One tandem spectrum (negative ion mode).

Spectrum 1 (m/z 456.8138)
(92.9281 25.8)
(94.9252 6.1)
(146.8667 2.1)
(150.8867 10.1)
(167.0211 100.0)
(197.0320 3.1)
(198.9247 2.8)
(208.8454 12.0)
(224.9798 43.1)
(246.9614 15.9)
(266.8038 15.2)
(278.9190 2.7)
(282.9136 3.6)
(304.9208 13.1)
Likely inorganic or metal-containing ion. (p = 0.65).
